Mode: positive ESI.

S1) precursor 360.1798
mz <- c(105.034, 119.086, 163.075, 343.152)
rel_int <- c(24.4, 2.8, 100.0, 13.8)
ann <- c("C7H5O+", NA, "C10H11O2+", "C20H23O5+")
Annotation: Tentatively Di(propylene glycol) dibenzoate, CC(COCC(C)OC(=O)c1ccccc1)OC(=O)c1ccccc1 or a related isomer (C20H22O5, [M+NH4]+). Estimated probability 0.58. Eluted at 57 s.
Candidates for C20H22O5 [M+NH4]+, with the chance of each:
- 0.40 Di(propylene glycol) dibenzoate, CC(COCC(C)OC(=O)c1ccccc1)OC(=O)c1ccccc1
- 0.08 3-(3-benzoyloxypropoxy)propyl benzoate, O=C(OCCCOCCCOC(=O)c1ccccc1)c1ccccc1
- 0.04 2-(2-benzoyloxypropoxy)propyl benzoate, CC(COC(=O)c1ccccc1)OCC(C)OC(=O)c1ccccc1
- 0.03 2-(1-benzoyloxypropan-2-yloxy)propyl benzoate, CC(COC(=O)c1ccccc1)OC(C)COC(=O)c1ccccc1
- 0.45 not listed

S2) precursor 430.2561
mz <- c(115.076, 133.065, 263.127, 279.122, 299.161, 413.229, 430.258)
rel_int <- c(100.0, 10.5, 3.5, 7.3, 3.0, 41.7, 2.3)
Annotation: Mass differences fit NH3 to 413.229. Fragments with one fitting formula: 115.076 C6H11O2+. Candidate ion formulas, none certain: C23H37NNaO5+ 0.45. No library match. Eluted at 52 s.

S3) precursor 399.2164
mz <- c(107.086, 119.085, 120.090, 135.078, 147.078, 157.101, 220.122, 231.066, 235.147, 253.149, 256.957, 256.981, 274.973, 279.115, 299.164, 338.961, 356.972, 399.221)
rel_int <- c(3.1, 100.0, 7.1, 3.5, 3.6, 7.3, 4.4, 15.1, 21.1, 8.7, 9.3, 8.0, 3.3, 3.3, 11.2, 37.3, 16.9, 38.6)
ann <- c(NA, "C9H11+", NA, NA, NA, "C12H13+", NA, "C13H11O4+", "C18H19+", NA, NA, NA, NA, NA, "C19H23O3+", NA, NA, "precursor")
Annotation: Best ion formula, uncertain: C24H31O5+. Estimated probability 0.65. Eluted at 58 s.

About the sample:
Organism or sample type: Homo sapiens
This injection: material: plasma; clinical group: control
Data set: Metabolomics Workbench ST000663 - GNPS - Metabolic Syndrome Plasma Lipidomics
